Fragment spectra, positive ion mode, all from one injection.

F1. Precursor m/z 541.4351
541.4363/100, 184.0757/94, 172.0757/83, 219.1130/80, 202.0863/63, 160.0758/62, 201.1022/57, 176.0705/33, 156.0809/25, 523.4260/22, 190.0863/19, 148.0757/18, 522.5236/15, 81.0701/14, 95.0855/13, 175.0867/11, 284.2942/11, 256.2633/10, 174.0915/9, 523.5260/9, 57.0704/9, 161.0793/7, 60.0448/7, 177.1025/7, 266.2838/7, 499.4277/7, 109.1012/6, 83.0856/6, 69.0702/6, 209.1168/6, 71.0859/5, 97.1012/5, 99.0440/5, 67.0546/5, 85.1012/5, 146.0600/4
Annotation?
Neutral losses: H2O to 523.4260. Ranked ion formulas (unconfirmed): C34H57N2O3+ (94% of fragment height). If right, neutral C34H56N2O3, [M+H]+. Under C34H57N2O3+: peaks explained: 523.4260 C34H55N2O2+, 499.4277 C32H55N2O2+, 284.2942 C18H38NO+, 266.2838 C18H36N+, 256.2633 C16H34NO+, 219.1130 C12H15N2O2+, 209.1168 C12H17O3+, 202.0863 C12H12NO2+, 201.1022 C12H13N2O+, 190.0863 C11H12NO2+, 184.0757 C12H10NO+, 177.1025 C10H13N2O+, 176.0705 C10H10NO2+, 175.0867 C10H11N2O+, 174.0915 C11H12NO+, 172.0757 C11H10NO+, 160.0758 C10H10NO+, 156.0809 C11H10N+, 148.0757 C9H10NO+, 146.0600 C9H8NO+, 109.1012 C8H13+, 99.0440 C5H7O2+, 97.1012 C7H13+, 95.0855 C7H11+, 85.1012 C6H13+, 83.0856 C6H11+, 81.0701 C6H9+, 71.0859 C5H11+, 69.0702 C5H9+, 67.0546 C5H7+, 60.0448 C2H6NO+, 57.0704 C4H9+. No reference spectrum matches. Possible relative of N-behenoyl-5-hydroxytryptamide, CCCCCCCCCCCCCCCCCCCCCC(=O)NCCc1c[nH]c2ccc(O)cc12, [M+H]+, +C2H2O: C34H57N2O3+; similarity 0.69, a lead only. Elutes at 6.3 min.

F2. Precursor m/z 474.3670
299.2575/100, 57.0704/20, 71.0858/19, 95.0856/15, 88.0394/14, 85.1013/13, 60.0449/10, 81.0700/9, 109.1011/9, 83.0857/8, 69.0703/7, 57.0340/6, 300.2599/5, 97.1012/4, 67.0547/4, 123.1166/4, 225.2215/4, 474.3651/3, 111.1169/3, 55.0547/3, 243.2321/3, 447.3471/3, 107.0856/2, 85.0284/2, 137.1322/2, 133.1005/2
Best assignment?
Fragments with one fitting formula: 109.1011 C8H13+, 95.0856 C7H11+, 88.0394 C3H6NO2+, 85.1013 C6H13+, 83.0857 C6H11+, 81.0700 C6H9+, 71.0858 C5H11+, 69.0703 C5H9+, 60.0449 C2H6NO+, 57.0704 C4H9+, 57.0340 C3H5O+. No confident formula. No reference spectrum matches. Elutes at 6.3 min.

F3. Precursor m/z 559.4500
174.0550/100 C10H8NO2+, 386.3780/46 C27H48N+, 162.0550/33 C9H8NO2+, 191.0814/30 C10H11N2O2+, 95.0856/29 C7H11+, 81.0701/25 C6H9+, 114.0549/20 C5H8NO2+, 69.0702/20 C5H9+, 146.0599/15 C9H8NO+, 93.0700/14 C7H9+, 541.4396/14 C34H57N2O3+, 109.1012/14 C8H13+, 121.1014/14, 67.0546/13 C5H7+, 174.0766/13 C7H12NO4+, 97.1013/13 C7H13+, 156.0658/12 C7H10NO3+, 107.0853/11 C8H11+, 259.1708/11 C17H23O2+, 119.0854/11 C9H11+, 83.0856/10 C6H11+, 55.0548/10 C4H7+, 57.0703/10 C4H9+, 133.1009/10, 123.1165/10 C9H15+, 105.0702/10 C8H9+, 135.1164/10, 161.1326/9 C12H17+, 71.0858/8 C5H11+, 125.0709/8 C6H9N2O+, 96.0444/8 C5H6NO+, 147.1166/8 C11H15+, 202.0861/7 C12H12NO2+, 145.1013/7 C11H13+, 149.1327/7 C11H17+, 447.3477/6 C28H47O4+
Identity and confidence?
Best ion formula, uncertain: C34H59N2O4+. This ion alone may not settle the call. Estimated probability 0.69. Elutes at 6.3 min.

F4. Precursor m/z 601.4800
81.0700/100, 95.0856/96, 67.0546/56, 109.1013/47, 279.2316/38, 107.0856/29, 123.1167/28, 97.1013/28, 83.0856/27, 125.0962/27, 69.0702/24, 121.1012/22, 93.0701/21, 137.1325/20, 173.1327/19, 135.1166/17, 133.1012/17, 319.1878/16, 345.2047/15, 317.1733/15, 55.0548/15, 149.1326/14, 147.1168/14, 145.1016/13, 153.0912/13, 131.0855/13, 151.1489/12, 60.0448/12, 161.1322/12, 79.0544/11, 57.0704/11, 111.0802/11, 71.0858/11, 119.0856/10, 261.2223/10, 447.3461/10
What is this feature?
Fragments with one fitting formula: 173.1327 C13H17+, 161.1322 C12H17+, 151.1489 C11H19+, 149.1326 C11H17+, 147.1168 C11H15+, 145.1016 C11H13+, 137.1325 C10H17+, 131.0855 C10H11+, 123.1167 C9H15+, 119.0856 C9H11+, 109.1013 C8H13+, 107.0856 C8H11+, 97.1013 C7H13+, 95.0856 C7H11+, 93.0701 C7H9+, 83.0856 C6H11+, 81.0700 C6H9+, 79.0544 C6H7+, 71.0858 C5H11+, 69.0702 C5H9+, 67.0546 C5H7+, 60.0448 C2H6NO+, 57.0704 C4H9+, 55.0548 C4H7+. No confident formula. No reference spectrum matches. Elutes at 6.3 min.

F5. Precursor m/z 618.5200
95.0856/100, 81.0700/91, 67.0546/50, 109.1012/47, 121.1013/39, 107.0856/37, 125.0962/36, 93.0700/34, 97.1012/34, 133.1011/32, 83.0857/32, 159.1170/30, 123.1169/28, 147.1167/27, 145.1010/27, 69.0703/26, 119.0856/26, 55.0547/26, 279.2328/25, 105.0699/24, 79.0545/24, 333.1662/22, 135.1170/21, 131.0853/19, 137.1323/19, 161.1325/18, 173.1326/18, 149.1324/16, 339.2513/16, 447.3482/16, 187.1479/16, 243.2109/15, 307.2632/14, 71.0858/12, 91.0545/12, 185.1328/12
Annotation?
Fragments with one fitting formula: 173.1326 C13H17+, 161.1325 C12H17+, 159.1170 C12H15+, 149.1324 C11H17+, 147.1167 C11H15+, 145.1010 C11H13+, 137.1323 C10H17+, 131.0853 C10H11+, 123.1169 C9H15+, 119.0856 C9H11+, 109.1012 C8H13+, 107.0856 C8H11+, 105.0699 C8H9+, 97.1012 C7H13+, 95.0856 C7H11+, 93.0700 C7H9+, 91.0545 C7H7+, 83.0857 C6H11+, 81.0700 C6H9+, 79.0545 C6H7+, 71.0858 C5H11+, 69.0703 C5H9+, 67.0546 C5H7+, 55.0547 C4H7+. Ranked ion formulas (unconfirmed): C42H68NO2+ (100% of fragment height). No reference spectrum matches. Elutes at 6.3 min.

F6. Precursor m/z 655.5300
355.2634/100 C24H35O2+, 309.2572/79 C23H33+, 145.1012/59 C11H13+, 81.0701/43 C6H9+, 149.1326/41 C11H17+, 337.2522/41 C24H33O+, 95.0856/40 C7H11+, 109.1012/29 C8H13+, 147.1167/27 C11H15+, 107.0855/26 C8H11+, 119.0856/25 C9H11+, 121.1014/24, 135.1167/24, 245.1532/22 C16H21O2+, 227.1442/21 C16H19O+, 93.0698/20 C7H9+, 279.2328/19 C18H31O2+, 133.1011/17, 125.0961/17 C8H13O+, 199.1477/16 C15H19+, 83.0856/16 C6H11+, 161.1326/15 C12H17+, 215.1795/15 C16H23+, 201.1637/15 C15H21+, 67.0547/14 C5H7+, 97.1012/14 C7H13+, 105.0699/14 C8H9+, 57.0340/14 C3H5O+, 159.1168/13 C12H15+, 123.1167/13 C9H15+, 213.1651/12 C16H21+, 99.0445/12 C5H7O2+, 163.1475/11 C12H19+, 59.0495/11 C3H7O+, 151.1122/11 C10H15O+, 357.2799/11 C24H37O2+
Identity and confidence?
Ion C42H71O5+, likely [M+H]+ of C42H70O5; structure open. Likely class: Steroids and steroid derivatives. Estimated probability 0.84. Elutes at 6.3 min.
Ranked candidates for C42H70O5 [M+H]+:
  12-keto lithocholic acid-oleic acid, CCCCCCCCC=CCCCCCCCC(=O)OC1CCC2(C)C(CCC3C2CC(=O)C2(C)C(C(C)CCC(=O)O)CCC32)C1 (in silico), p=0.15
  something else, p=0.85

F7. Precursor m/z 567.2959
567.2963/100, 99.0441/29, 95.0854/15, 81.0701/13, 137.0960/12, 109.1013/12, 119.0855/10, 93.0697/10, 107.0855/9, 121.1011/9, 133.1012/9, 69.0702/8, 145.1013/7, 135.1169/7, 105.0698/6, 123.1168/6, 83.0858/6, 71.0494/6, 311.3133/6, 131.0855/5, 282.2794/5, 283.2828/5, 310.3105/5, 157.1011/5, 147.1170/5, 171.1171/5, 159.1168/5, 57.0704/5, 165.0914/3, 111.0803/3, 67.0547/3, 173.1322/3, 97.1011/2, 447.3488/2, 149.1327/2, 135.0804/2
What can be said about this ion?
Fragments with one fitting formula: 173.1322 C13H17+, 171.1171 C13H15+, 159.1168 C12H15+, 157.1011 C12H13+, 149.1327 C11H17+, 147.1170 C11H15+, 145.1013 C11H13+, 131.0855 C10H11+, 123.1168 C9H15+, 119.0855 C9H11+, 109.1013 C8H13+, 107.0855 C8H11+, 105.0698 C8H9+, 97.1011 C7H13+, 95.0854 C7H11+, 93.0697 C7H9+, 83.0858 C6H11+, 81.0701 C6H9+, 69.0702 C5H9+, 67.0547 C5H7+, 57.0704 C4H9+. Ranked ion formulas (unconfirmed): C33H43O8+ (92% of fragment height). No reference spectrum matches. Elutes at 6.3 min.

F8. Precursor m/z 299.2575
81.0700/100 C6H9+, 57.0704/93 C4H9+, 71.0859/88 C5H11+, 95.0855/85 C7H11+, 83.0856/77 C6H11+, 89.0597/72, 69.0702/71 C5H9+, 97.1012/69 C7H13+, 109.1011/58 C8H13+, 271.2632/41 C17H35O2+, 67.0546/41 C5H7+, 299.2586/40 C18H35O3+ precursor, 123.1167/36 C9H15+, 85.1013/36 C6H13+, 141.1277/34 C9H17O+, 133.0858/31, 55.0547/30 C4H7+, 111.1167/29 C8H15+, 121.1012/29, 245.2257/29 C18H29+, 107.0857/23 C8H11+, 133.1014/21, 149.1325/20 C11H17+, 283.2449/19, 263.2367/18 C18H31O+, 147.1170/18 C11H15+, 93.0696/17 C7H9+, 137.1322/17 C10H17+, 155.1431/11 C10H19O+, 119.0854/11 C9H11+, 161.1325/10 C12H17+, 175.1486/10, 165.1272/10, 87.0442/9 C4H7O2+, 151.1117/9 C10H15O+, 135.1172/8
Best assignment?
Ion C18H35O3+, likely [M+H]+ of C18H34O3; structure open. Estimated probability 0.82. Elutes at 6.4 min.
Ranked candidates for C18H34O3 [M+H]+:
  9-Oxooctadecanoic acid, CCCCCCCCCC(=O)CCCCCCCC(=O)O, p=0.46
  10-Oxooctadecanoic acid, CCCCCCCCC(=O)CCCCCCCCC(=O)O, p=0.05
  FA 18:1+1O, CCCCCCCCC1OC1CCCCCCCC(=O)O, p=0.04
  something else, p=0.45

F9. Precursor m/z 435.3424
435.3439/100 C25H48NaO4+ precursor, 333.2760/9 C20H38NaO2+, 97.1012/7 C7H13+, 98.9841/6, 71.0857/6 C5H11+, 83.0855/5 C6H11+, 81.0698/5 C6H9+, 417.3840/3, 69.0702/3 C5H9+, 57.0703/3 C4H9+, 167.0700/2, 151.0756/2 C9H11O2+, 125.0576/2 C5H10NaO2+, 95.0856/2 C7H11+, 159.1173/2 C12H15+, 109.1013/2 C8H13+, 111.1165/2 C8H15+, 133.1014/2, 85.1013/2 C6H13+, 121.1010/2, 283.0116/1, 93.0698/1 C7H9+, 109.0650/1 C7H9O+, 97.0644/1 C6H9O+, 168.0730/1, 120.8895/1, 67.0547/1 C5H7+, 323.3114/1, 55.0549/1 C4H7+, 52.9725/1
Which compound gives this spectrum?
Best ion formula, uncertain: C25H48NaO4+. This ion alone may not settle the call. Estimated probability 0.70. Elutes at 6.4 min.

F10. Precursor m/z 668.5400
264.2683/100 C18H34N+, 95.0855/77 C7H11+, 81.0700/75 C6H9+, 109.1014/42 C8H13+, 93.0700/39 C7H9+, 121.1015/38, 107.0855/38 C8H11+, 67.0546/36 C5H7+, 99.0439/33 C5H7O2+, 135.1168/32, 119.0856/32 C9H11+, 133.1011/32, 295.1539/29 C16H23O5+, 377.2339/26, 151.1117/26 C10H15O+, 69.0702/25 C5H9+, 149.0965/24 C10H13O+, 83.0857/24 C6H11+, 123.1168/24 C9H15+, 145.1012/23 C11H13+, 147.1167/22 C11H15+, 167.1063/20 C10H15O2+, 183.1013/20 C10H15O3+, 97.1013/19 C7H13+, 339.2895/19 C21H39O3+, 159.1170/19 C12H15+, 153.0910/18 C9H13O2+, 111.0806/18 C7H11O+, 71.0495/17 C4H7O+, 71.0860/16 C5H11+, 105.0695/16 C8H9+, 165.0911/15 C10H13O2+, 74.0966/10, 83.0493/10 C5H7O+, 157.1012/10 C12H13+, 447.3459/10
Which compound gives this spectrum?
Best ion formula, uncertain: C39H74NO7+. A better scan would help confirm this. Estimated probability 0.60. Elutes at 6.4 min.

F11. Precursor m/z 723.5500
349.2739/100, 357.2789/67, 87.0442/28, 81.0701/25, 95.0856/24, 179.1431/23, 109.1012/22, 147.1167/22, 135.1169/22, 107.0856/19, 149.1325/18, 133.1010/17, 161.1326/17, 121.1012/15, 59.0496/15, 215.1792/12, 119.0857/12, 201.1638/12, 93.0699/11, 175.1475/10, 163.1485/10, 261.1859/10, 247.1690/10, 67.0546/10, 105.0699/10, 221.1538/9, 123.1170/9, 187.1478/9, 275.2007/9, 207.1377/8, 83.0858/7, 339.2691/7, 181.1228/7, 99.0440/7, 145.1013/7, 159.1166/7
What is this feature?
Fragments with one fitting formula: 163.1485 C12H19+, 161.1326 C12H17+, 159.1166 C12H15+, 149.1325 C11H17+, 147.1167 C11H15+, 145.1013 C11H13+, 123.1170 C9H15+, 119.0857 C9H11+, 109.1012 C8H13+, 107.0856 C8H11+, 105.0699 C8H9+, 95.0856 C7H11+, 93.0699 C7H9+, 87.0442 C4H7O2+, 83.0858 C6H11+, 81.0701 C6H9+, 67.0546 C5H7+, 59.0496 C3H7O+. Ranked ion formulas (unconfirmed): C41H75N2O8+ (100% of fragment height). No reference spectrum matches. Elutes at 6.4 min.

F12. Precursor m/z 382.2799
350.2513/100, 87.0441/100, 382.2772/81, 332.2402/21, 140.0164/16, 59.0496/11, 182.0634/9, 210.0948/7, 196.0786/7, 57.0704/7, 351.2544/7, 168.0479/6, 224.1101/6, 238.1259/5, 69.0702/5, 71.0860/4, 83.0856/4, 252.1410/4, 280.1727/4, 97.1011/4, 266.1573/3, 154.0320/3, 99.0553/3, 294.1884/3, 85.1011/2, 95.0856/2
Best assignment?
Fragments with one fitting formula: 87.0441 C4H7O2+, 59.0496 C3H7O+, 57.0704 C4H9+. Ranked ion formulas (unconfirmed): C18H40NO7+ (51% of fragment height); C22H40NO2S+ (96% of fragment height). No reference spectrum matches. Elutes at 6.4 min.

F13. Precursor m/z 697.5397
697.5364/100 C44H73O6+ precursor, 323.2553/72, 397.2725/63 C26H37O3+, 81.0700/38 C6H9+, 95.0857/37 C7H11+, 99.0441/33 C5H7O2+, 107.0856/31 C8H11+, 154.0863/26, 93.0699/25 C7H9+, 119.0857/20 C9H11+, 262.2533/20, 109.1011/19 C8H13+, 121.1009/19, 377.2344/18 C22H33O5+, 105.0699/17 C8H9+, 135.1171/16, 145.1018/16 C11H13+, 67.0545/15 C5H7+, 137.0965/15 C9H13O+, 109.0648/15 C7H9O+, 153.0908/15 C9H13O2+, 149.0963/15 C10H13O+, 183.1021/12 C10H15O3+, 69.0702/9 C5H9+, 165.0911/9 C10H13O2+, 159.1173/9 C12H15+, 151.0748/8 C9H11O2+, 97.0650/8 C6H9O+, 209.1167/8 C12H17O3+, 151.1124/8 C10H15O+, 149.1328/8 C11H17+, 133.1012/8, 147.1168/7 C11H15+, 95.0491/7 C6H7O+, 277.1782/7 C17H25O3+, 137.0600/6 C8H9O2+
What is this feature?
Best ion formula, uncertain: C44H73O6+. Estimated probability 0.53. Elutes at 6.4 min.

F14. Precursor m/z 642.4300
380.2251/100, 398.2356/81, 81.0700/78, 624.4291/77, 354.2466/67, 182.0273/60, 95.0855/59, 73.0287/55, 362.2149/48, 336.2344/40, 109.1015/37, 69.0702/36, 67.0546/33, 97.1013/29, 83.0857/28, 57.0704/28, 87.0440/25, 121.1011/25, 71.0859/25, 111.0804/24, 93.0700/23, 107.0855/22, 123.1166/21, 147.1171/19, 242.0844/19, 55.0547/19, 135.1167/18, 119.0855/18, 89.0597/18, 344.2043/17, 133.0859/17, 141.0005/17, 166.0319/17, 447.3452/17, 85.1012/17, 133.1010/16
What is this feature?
Fragments with one fitting formula: 147.1171 C11H15+, 123.1166 C9H15+, 119.0855 C9H11+, 109.1015 C8H13+, 107.0855 C8H11+, 97.1013 C7H13+, 95.0855 C7H11+, 93.0700 C7H9+, 89.0597 C4H9O2+, 87.0440 C4H7O2+, 85.1012 C6H13+, 83.0857 C6H11+, 81.0700 C6H9+, 73.0287 C3H5O2+, 71.0859 C5H11+, 69.0702 C5H9+, 67.0546 C5H7+, 57.0704 C4H9+, 55.0547 C4H7+. Possible markers: 89.0597 (polyethylene glycol unit). No confident formula. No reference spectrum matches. Elutes at 6.4 min.

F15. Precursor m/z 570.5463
534.5248/100 C35H68NO2+, 270.2788/59 C17H36NO+, 95.0855/37 C7H11+, 252.2683/34 C17H34N+, 81.0700/33 C6H9+, 552.5361/26 C35H70NO3+, 76.0395/23 C2H6NO2+, 60.0448/21 C2H6NO+, 109.1012/21 C8H13+, 69.0702/20 C5H9+, 83.0857/18 C6H11+, 97.1012/17 C7H13+, 312.2527/15 C18H34NO3+, 57.0703/13 C4H9+, 99.0441/12 C5H7O2+, 123.1169/12 C9H15+, 121.1010/12, 67.0546/12 C5H7+, 535.5272/11, 71.0857/10 C5H11+, 288.2884/10 C17H38NO2+, 55.0548/9 C4H7+, 135.1167/8, 107.0857/8 C8H11+, 282.2799/8 C18H36NO+, 551.5223/8, 93.0698/7 C7H9+, 111.1168/7 C8H15+, 516.5117/6 C35H66NO+, 149.1325/5 C11H17+, 111.0805/5 C7H11O+, 70.0656/5 C4H8N+, 119.0853/5 C9H11+, 137.1323/5 C10H17+, 85.1014/5 C6H13+, 240.2688/5 C16H34N+
Best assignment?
Ion C35H72NO4+, likely [M+H]+ of C35H71NO4; structure open. Likely class: Sphingolipids. Estimated probability 0.98. Elutes at 6.5 min.

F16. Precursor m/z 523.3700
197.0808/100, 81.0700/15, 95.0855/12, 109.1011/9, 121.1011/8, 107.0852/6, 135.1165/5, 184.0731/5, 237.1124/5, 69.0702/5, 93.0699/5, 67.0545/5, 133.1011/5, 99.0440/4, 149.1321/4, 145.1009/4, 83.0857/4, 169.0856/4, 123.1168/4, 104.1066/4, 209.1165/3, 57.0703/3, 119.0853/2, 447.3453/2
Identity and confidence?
Fragments with one fitting formula: 109.1011 C8H13+, 107.0852 C8H11+, 95.0855 C7H11+, 81.0700 C6H9+, 69.0702 C5H9+. No confident formula. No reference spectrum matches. Elutes at 6.5 min.

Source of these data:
Species: Homo sapiens
Acquired on: Q Exactive
Sample metadata: method: C18 positive ESI, Q Exactive; material: feces; extract: ethanol-water (9:1); clinical group: healthy
Data set: Amerindians UrbanizationGradient
